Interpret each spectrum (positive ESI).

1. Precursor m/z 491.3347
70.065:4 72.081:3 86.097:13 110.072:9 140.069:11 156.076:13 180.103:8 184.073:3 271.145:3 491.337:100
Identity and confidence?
By mass alone: 156.076 C6H10N3O2+, 86.097 C5H12N+, 72.081 C4H10N+, 70.065 C4H8N+. Retention time: 3.5 min.

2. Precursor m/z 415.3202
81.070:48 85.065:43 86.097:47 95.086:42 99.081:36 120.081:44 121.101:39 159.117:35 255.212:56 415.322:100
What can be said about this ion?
By mass alone: 159.117 C12H15+, 121.101 C9H13+, 120.081 C8H10N+, 99.081 C6H11O+, 95.086 C7H11+, 86.097 C5H12N+, 85.065 C5H9O+, 81.070 C6H9+. Retention time: 3.5 min.

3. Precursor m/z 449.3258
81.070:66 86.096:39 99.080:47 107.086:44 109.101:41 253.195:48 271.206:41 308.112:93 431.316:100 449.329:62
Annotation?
Losses from the precursor: H2O to 431.316. By mass alone: 109.101 C8H13+, 107.086 C8H11+, 99.080 C6H11O+, 86.096 C5H12N+, 81.070 C6H9+. Retention time: 3.5 min.

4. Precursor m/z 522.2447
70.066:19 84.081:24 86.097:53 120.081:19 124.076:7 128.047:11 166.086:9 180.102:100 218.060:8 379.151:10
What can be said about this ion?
Tentative composition C25H36N3O9+. The call may need more than this one scan. (p = 0.57). Retention time: 3.5 min.
Peak assignments: 379.151 C18H23N2O7+ (loss of C7H13NO2); 218.060 C15H8NO+; 180.102 C10H14NO2+; 166.086 C9H12NO2+; 124.076 C7H10NO+; 120.081 C8H10N+; 86.097 C5H12N+; 84.081 C5H10N+; 70.066 C4H8N+
Structure candidates for C25H35N3O9 [M+H]+, most likely first: O=C(CN1CCCC1C(=O)NC(Cc1ccccc1)C(=O)N1CCCC1C(=O)O)C(O)C(O)C(O)CO (in silico): 0.12; something else: 0.88

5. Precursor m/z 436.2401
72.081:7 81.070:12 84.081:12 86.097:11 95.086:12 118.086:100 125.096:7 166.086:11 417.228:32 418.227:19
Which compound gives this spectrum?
By mass alone: 125.096 C8H13O+, 118.086 C5H12NO2+, 95.086 C7H11+, 86.097 C5H12N+, 84.081 C5H10N+, 81.070 C6H9+, 72.081 C4H10N+. Retention time: 3.5 min.

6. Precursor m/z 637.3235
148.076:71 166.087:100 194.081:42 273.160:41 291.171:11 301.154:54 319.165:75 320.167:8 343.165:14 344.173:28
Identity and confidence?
Tentative composition C34H45N4O8+. (p = 0.51). Retention time: 3.5 min.
Peak assignments: 344.173 C19H24N2O4+•; 343.165 C19H23N2O4+; 319.165 C17H23N2O4+; 301.154 C17H21N2O3+; 291.171 C16H23N2O3+; 273.160 C16H21N2O2+; 194.081 C10H12NO3+; 166.087 C9H12NO2+; 148.076 C9H10NO+

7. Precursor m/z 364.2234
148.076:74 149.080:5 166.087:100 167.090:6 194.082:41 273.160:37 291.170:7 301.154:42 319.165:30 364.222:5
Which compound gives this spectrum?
Losses from the precursor: C2H7N to 319.165, C3H9NO2 to 273.160. Ranked ion formulas (unconfirmed): C19H30N3O4+ (92% of fragment height). Top candidate: [M+H]+ of C19H29N3O4. If C19H30N3O4+: peaks explained: 319.165 C17H23N2O4+, 301.154 C17H21N2O3+, 291.170 C16H23N2O3+, 273.160 C16H21N2O2+, 194.082 C10H12NO3+, 166.087 C9H12NO2+, 148.076 C9H10NO+. Retention time: 3.5 min.

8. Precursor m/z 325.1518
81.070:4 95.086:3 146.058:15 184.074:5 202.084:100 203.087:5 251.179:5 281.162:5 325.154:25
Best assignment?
Ion C17H22N2NaO3+, likely [M+Na]+ of C17H22N2O3; structure open. (p = 0.71). Retention time: 3.5 min.
Peak assignments: 325.154 precursor; 281.162 C16H22N2NaO+ (loss of CO2); 202.084 C10H13NNaO2+ (loss of C7H9NO); 184.074 C10H11NNaO+ (loss of C7H11NO2); 146.058 C7H9NNaO+ (loss of C10H13NO2)

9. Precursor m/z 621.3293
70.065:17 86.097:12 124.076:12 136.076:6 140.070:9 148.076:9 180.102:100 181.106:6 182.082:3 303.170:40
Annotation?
By mass alone: 140.070 C7H10NO2+, 136.076 C8H10NO+, 124.076 C7H10NO+, 86.097 C5H12N+, 70.065 C4H8N+. Retention time: 3.5 min.

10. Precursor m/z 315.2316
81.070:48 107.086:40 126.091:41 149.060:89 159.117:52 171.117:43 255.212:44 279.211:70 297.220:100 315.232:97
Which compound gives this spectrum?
Losses from the precursor: H2O to 297.220, 2 H2O to 279.211. By mass alone: 171.117 C13H15+, 159.117 C12H15+, 107.086 C8H11+, 81.070 C6H9+. Retention time: 3.5 min.

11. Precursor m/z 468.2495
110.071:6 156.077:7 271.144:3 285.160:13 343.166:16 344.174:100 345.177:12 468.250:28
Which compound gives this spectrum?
Tentative composition C26H34N3O5+. The call may need more than this one scan. (p = 0.60). Retention time: 3.5 min.
Peak assignments: 468.250 precursor; 344.174 C19H24N2O4+•; 343.166 C19H23N2O4+ (loss of C7H11NO); 285.160 C17H21N2O2+ (loss of C9H13NO3); 156.077 C6H10N3O2+; 110.071 C5H8N3+

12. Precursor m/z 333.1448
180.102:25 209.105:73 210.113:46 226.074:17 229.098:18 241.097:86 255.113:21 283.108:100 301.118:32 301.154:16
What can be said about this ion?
Ion C17H21N2O5+, likely [M+H]+ of C17H20N2O5; structure open. (p = 0.78). Retention time: 3.5 min.
Peak assignments: 301.118 C16H17N2O4+ (loss of CH4O); 283.108 C16H15N2O3+ (loss of CH6O2); 255.113 C15H15N2O2+ (loss of C2H6O3); 241.097 C14H13N2O2+ (loss of C3H8O3); 229.098 C13H13N2O2+ (loss of C4H8O3); 226.074 C13H10N2O2+•; 210.113 C11H16NO3+ (loss of C6H5NO2); 209.105 C11H15NO3+•; 180.102 C10H14NO2+ (loss of C7H7NO3)

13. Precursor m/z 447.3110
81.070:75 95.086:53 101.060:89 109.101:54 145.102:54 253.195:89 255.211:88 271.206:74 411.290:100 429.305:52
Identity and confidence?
Losses from the precursor: 2 H2O to 411.290. By mass alone: 145.102 C11H13+, 109.101 C8H13+, 101.060 C5H9O2+, 95.086 C7H11+, 81.070 C6H9+. Retention time: 3.5 min.

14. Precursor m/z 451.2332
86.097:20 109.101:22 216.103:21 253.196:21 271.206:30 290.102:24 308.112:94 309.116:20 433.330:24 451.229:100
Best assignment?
By mass alone: 109.101 C8H13+, 86.097 C5H12N+. Retention time: 3.5 min.

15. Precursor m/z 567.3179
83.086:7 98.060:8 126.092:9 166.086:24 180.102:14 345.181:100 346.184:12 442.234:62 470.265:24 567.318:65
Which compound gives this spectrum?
By mass alone: 126.092 C7H12NO+, 98.060 C5H8NO+, 83.086 C6H11+. Ranked ion formulas (unconfirmed): C31H43N4O6+ (90% of fragment height). Retention time: 3.5 min.

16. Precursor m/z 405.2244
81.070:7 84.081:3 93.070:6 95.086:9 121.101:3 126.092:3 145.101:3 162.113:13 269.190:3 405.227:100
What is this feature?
By mass alone: 162.113 C7H16NO3+, 145.101 C11H13+, 126.092 C7H12NO+, 121.101 C9H13+, 95.086 C7H11+, 93.070 C7H9+, 84.081 C5H10N+, 81.070 C6H9+. Ranked ion formulas (unconfirmed): C19H37N2O3S2+ (83% of fragment height). Retention time: 3.6 min.

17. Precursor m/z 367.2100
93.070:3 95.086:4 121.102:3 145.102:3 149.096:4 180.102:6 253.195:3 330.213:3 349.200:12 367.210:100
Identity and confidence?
Losses from the precursor: H2O to 349.200. By mass alone: 149.096 C10H13O+, 145.102 C11H13+, 121.102 C9H13+, 95.086 C7H11+, 93.070 C7H9+. Ranked ion formulas (unconfirmed): C19H28N4NaO2+ (86% of fragment height). Retention time: 3.6 min.

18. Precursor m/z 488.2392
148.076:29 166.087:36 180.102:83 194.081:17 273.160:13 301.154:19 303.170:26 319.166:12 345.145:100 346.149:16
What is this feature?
Ranked ion formulas (unconfirmed): C25H34N3O7+ (91% of fragment height). Top candidate: [M+H]+ of C25H33N3O7. If C25H34N3O7+: fragment formulas: 345.145 C18H21N2O5+, 319.166 C17H23N2O4+, 303.170 C17H23N2O3+, 301.154 C17H21N2O3+, 273.160 C16H21N2O2+, 194.081 C10H12NO3+, 180.102 C10H14NO2+, 166.087 C9H12NO2+, 148.076 C9H10NO+. Retention time: 3.6 min.

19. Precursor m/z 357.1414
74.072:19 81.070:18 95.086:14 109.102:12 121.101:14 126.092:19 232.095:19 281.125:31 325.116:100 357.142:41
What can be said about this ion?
Losses from the precursor: CH4O to 325.116. By mass alone: 126.092 C7H12NO+, 121.101 C9H13+, 109.102 C8H13+, 95.086 C7H11+, 81.070 C6H9+, 74.072 C2H8N3+. Retention time: 3.6 min.

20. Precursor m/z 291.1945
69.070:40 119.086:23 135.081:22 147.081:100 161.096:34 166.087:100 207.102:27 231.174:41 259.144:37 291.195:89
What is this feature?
Tentative composition C18H27O3+. (p = 0.54). Retention time: 3.6 min.
Peak assignments: 291.195 precursor; 231.174 C16H23O+ (loss of C2H4O2); 207.102 C12H15O3+ (loss of C6H12); 161.096 C11H13O+ (loss of C7H14O2); 147.081 C10H11O+ (loss of C8H16O2); 135.081 C9H11O+ (loss of C9H16O2); 119.086 C9H11+ (loss of C9H16O3); 69.070 C5H9+
Structure candidates for C18H28O4 [M+H-H2O]+, most likely first: CCCCCC(O)C=CC1=C(CCCCC(=O)O)CCC1=O: 0.10; CCCCCC1C=CC(=O)C1C=CC(O)CCCCC(=O)O: 0.06; CCCCCC(O)C=CC1=C(CCCCC(=O)O)C(=O)CC1: 0.04; something else: 0.80

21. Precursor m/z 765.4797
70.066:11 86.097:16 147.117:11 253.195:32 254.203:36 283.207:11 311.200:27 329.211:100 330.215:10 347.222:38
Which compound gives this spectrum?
By mass alone: 147.117 C11H15+, 86.097 C5H12N+, 70.066 C4H8N+. Retention time: 3.6 min.

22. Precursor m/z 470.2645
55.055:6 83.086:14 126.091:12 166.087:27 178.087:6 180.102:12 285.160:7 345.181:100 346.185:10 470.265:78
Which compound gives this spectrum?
Tentative composition C26H36N3O5+. May be an in-source fragment. (p = 0.82). Retention time: 3.6 min.
Peak assignments: 470.265 precursor; 345.181 C19H25N2O4+ (loss of C7H11NO); 285.160 C17H21N2O2+ (loss of C9H15NO3); 180.102 C10H14NO2+; 178.087 C10H12NO2+; 166.087 C9H12NO2+; 126.091 C7H12NO+; 83.086 C6H11+; 55.055 C4H7+

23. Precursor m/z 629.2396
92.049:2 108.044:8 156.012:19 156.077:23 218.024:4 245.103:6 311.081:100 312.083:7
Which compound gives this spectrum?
By mass alone: 156.077 C6H10N3O2+, 108.044 C6H6NO+. Retention time: 3.6 min.

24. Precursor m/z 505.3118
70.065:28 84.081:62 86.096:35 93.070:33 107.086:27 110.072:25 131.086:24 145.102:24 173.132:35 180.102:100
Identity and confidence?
By mass alone: 131.086 C10H11+, 107.086 C8H11+, 93.070 C7H9+, 86.096 C5H12N+, 84.081 C5H10N+, 70.065 C4H8N+. Retention time: 3.6 min.

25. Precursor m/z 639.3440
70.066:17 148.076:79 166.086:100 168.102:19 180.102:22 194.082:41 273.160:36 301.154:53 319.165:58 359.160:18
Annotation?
By mass alone: 168.102 C9H14NO2+, 70.066 C4H8N+. Retention time: 3.6 min.

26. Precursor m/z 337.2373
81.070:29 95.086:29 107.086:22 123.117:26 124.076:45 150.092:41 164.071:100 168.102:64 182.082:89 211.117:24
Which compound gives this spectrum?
Tentative composition C20H33O4+. Some main peaks are unassigned, so the spectrum may be mixed. Retention time: 3.6 min.

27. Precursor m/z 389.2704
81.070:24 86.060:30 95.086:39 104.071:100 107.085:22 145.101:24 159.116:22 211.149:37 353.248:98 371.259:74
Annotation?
Tentative composition C24H37O4+. Class: Steroids and steroid derivatives. (p = 0.76). Retention time: 3.6 min.
Peak assignments: 371.259 C24H35O3+ (loss of H2O); 353.248 C24H33O2+ (loss of 2 H2O); 211.149 C16H19+ (loss of C8H18O4); 159.116 C12H15+; 145.101 C11H13+; 107.085 C8H11+; 95.086 C7H11+; 81.070 C6H9+

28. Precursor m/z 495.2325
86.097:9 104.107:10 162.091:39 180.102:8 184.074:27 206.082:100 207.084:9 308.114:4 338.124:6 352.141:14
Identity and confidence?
By mass alone: 104.107 C5H14NO+, 86.097 C5H12N+. Retention time: 3.6 min.

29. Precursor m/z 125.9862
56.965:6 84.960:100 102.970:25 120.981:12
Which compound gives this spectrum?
Likely calcium adduct ion: CaC3H4NO2+. (p = 0.65). Retention time: 3.6 min.

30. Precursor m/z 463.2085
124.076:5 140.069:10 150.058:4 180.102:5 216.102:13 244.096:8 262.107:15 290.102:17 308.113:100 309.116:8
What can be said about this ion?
Tentative composition C23H31N2O8+. (p = 0.70). Retention time: 3.6 min.
Peak assignments: 308.113 C15H18NO6+ (loss of C8H13NO2); 290.102 C15H16NO5+ (loss of C8H15NO3); 262.107 C14H16NO4+; 244.096 C14H14NO3+; 216.102 C13H14NO2+; 180.102 C10H14NO2+; 124.076 C7H10NO+

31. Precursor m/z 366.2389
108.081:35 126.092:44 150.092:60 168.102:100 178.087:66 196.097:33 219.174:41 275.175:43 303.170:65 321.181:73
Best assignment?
Losses from the precursor: C2H7N to 321.181, C3H9NO2 to 275.175. Ranked ion formulas (unconfirmed): C19H32N3O4+ (97% of fragment height). Top candidate: [M+H]+ of C19H31N3O4. If C19H32N3O4+: main product ions: 321.181 C17H25N2O4+, 303.170 C17H23N2O3+, 275.175 C16H23N2O2+, 219.174 C15H23O+, 196.097 C10H14NO3+, 178.087 C10H12NO2+, 168.102 C9H14NO2+, 150.092 C9H12NO+, 126.092 C7H12NO+, 108.081 C7H10N+. Retention time: 3.6 min.

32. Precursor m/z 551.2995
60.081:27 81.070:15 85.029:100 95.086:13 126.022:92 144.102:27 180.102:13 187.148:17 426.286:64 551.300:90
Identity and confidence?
By mass alone: 144.102 C7H14NO2+, 95.086 C7H11+, 85.029 C4H5O2+, 81.070 C6H9+, 60.081 C3H10N+. Ranked ion formulas (unconfirmed): C25H47N2O9S+ (97% of fragment height). Retention time: 3.7 min.

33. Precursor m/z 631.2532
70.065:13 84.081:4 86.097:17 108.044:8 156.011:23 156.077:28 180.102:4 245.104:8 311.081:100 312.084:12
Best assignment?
By mass alone: 108.044 C6H6NO+, 86.097 C5H12N+, 70.065 C4H8N+. Retention time: 3.7 min.

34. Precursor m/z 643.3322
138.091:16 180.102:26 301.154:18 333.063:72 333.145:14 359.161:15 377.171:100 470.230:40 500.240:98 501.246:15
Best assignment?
Ion C33H47N4O9+, likely [M+H]+ of C33H46N4O9; structure open. (p = 0.73). Retention time: 3.7 min.
Peak assignments: 500.240 C26H34N3O7+ (loss of C7H13NO2); 470.230 C25H32N3O6+ (loss of C8H15NO3); 377.171 C19H25N2O6+; 359.161 C19H23N2O5+; 333.145 C17H21N2O5+; 301.154 C17H21N2O3+; 180.102 C10H14NO2+; 138.091 C8H12NO+
